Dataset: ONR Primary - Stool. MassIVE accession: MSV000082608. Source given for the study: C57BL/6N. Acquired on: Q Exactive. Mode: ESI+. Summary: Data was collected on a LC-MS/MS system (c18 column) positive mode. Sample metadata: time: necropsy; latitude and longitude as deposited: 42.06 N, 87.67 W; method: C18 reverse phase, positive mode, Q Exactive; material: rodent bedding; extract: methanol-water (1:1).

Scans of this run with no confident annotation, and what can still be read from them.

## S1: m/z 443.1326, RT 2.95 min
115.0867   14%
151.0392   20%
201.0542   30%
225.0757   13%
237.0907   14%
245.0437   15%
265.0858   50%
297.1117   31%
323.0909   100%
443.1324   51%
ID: Tentative composition C23H23O9+. Estimated probability 0.75.
Peak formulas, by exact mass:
- 151.0392: C8H7O3+
- 201.0542: C12H9O3+
- 225.0757: C11H13O5+
- 237.0907: C16H13O2+
- 245.0437: C13H9O5+
- 265.0858: C17H13O3+
- 297.1117: C18H17O4+
- 323.0909: C19H15O5+
- 443.1324: precursor

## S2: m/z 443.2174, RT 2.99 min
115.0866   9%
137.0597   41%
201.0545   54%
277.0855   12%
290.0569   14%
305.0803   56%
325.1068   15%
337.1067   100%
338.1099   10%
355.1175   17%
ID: Tentative composition C24H31N2O6+. Some main peaks are unassigned, so the spectrum may be mixed.

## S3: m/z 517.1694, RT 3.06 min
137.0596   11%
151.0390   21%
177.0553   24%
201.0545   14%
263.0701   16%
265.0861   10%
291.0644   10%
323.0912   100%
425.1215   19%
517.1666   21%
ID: Tentative composition C26H29O11+. Estimated probability 0.87.
Peak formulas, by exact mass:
- 137.0596: C8H9O2+
- 151.0390: C8H7O3+
- 177.0553: C10H9O3+
- 201.0545: C12H9O3+
- 263.0701: C17H11O3+
- 265.0861: C17H13O3+
- 291.0644: C18H11O4+
- 323.0912: C19H15O5+
- 425.1215: C23H21O8+
- 517.1666: precursor

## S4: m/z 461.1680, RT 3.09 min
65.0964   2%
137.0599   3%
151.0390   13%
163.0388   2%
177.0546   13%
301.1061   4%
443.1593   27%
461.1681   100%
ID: Tentative composition C24H26N2NaO6+. This ion alone may not settle the call. Estimated probability 0.59.
Peak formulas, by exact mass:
- 137.0599: C8H9O2+
- 151.0390: C8H7O3+
- 163.0388: C9H7O3+
- 177.0546: C10H9O3+
- 301.1061: C17H17O5+
- 461.1681: precursor

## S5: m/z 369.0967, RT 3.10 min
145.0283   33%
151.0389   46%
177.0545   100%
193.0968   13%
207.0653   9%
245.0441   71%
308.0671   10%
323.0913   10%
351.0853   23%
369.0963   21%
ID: C20H17O7+; most likely C20H16O7 as [M+H]+. No structure assigned. Estimated probability 0.78.
Peak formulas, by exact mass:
- 145.0283: C9H5O2+
- 151.0389: C8H7O3+
- 177.0545: C10H9O3+
- 207.0653: C11H11O4+
- 245.0441: C13H9O5+
- 308.0671: C18H12O5+•
- 323.0913: C19H15O5+
- 351.0853: C20H15O6+
- 369.0963: precursor

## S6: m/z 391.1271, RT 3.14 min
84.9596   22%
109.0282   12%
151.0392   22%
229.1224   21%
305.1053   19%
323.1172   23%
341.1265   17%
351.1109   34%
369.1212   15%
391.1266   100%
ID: Low-mass fragments fit 109.0282 C6H5O2+.

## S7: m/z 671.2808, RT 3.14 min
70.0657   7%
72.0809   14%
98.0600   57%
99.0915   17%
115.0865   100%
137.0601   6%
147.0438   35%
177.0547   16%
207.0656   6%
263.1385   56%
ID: Low-mass fragments fit 137.0601 C8H9O2+, 115.0865 C5H11N2O+, 99.0915 C5H11N2+, 98.0600 C5H8NO+, 72.0809 C4H10N+, 70.0657 C4H8N+. Formula candidates: C34H43N2O12+ (91% of fragment height).

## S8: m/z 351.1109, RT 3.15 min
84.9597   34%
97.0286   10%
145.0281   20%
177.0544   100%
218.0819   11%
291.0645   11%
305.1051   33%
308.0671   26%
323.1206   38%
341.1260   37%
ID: Neutral losses: CH2O2 to 305.1051. Low-mass fragments fit 97.0286 C5H5O2+.

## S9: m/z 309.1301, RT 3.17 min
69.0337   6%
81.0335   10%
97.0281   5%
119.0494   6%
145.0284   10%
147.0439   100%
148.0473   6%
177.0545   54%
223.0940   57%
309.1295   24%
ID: Low-mass fragments fit 97.0281 C5H5O2+, 81.0335 C5H5O+, 69.0337 C4H5O+.

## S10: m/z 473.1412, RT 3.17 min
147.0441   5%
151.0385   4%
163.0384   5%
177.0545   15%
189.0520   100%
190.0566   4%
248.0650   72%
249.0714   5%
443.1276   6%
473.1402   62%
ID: Tentative composition C22H26NaO10+. Estimated probability 0.72.
Peak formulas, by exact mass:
- 147.0441: C9H7O2+
- 151.0385: C8H7O3+
- 163.0384: C9H7O3+
- 177.0545: C10H9O3+
- 189.0520: C9H10NaO3+
- 248.0650: C11H13NaO5+•
- 473.1402: precursor

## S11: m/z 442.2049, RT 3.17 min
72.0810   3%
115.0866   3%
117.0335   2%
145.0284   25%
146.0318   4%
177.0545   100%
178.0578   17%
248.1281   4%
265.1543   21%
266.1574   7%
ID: Likely Diferuloyl putrescine, COc1cc(C=CC(=O)NCCCCNC(=O)C=Cc2ccc(O)c(OC)c2)ccc1O (C24H28N2O6, [M+H]+). Likely class: Cinnamic acids and derivatives. What was isolated is the M+1 isotope of that ion. Estimated probability 0.83.

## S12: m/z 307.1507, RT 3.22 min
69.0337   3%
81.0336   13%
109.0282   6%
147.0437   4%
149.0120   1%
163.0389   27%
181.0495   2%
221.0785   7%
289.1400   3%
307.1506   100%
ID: Neutral losses: H2O to 289.1400. Low-mass fragments fit 109.0282 C6H5O2+, 81.0336 C5H5O+, 69.0337 C4H5O+.

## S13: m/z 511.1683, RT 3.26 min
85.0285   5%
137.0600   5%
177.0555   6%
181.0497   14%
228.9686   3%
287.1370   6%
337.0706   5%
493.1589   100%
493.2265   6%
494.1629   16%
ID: Neutral losses: H2O to 493.1589. Low-mass fragments fit 85.0285 C4H5O2+.

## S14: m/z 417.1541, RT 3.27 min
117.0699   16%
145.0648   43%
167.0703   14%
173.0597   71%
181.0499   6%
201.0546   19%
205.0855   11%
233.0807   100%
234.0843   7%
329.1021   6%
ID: C22H25O8+; most likely C22H24O8 as [M+H]+. No structure assigned. Estimated probability 0.85.
Peak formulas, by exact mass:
- 117.0699: C9H9+
- 145.0648: C10H9O+
- 167.0703: C9H11O3+
- 173.0597: C11H9O2+
- 181.0499: C9H9O4+
- 201.0546: C12H9O3+
- 205.0855: C12H13O3+
- 233.0807: C13H13O4+
- 329.1021: C18H17O6+

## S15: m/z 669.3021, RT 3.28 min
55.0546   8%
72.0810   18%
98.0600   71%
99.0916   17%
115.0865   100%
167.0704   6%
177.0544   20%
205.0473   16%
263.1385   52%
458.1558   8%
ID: Low-mass fragments fit 167.0704 C9H11O3+, 115.0865 C5H11N2O+, 99.0916 C5H11N2+, 98.0600 C5H8NO+, 72.0810 C4H10N+, 55.0546 C4H7+.
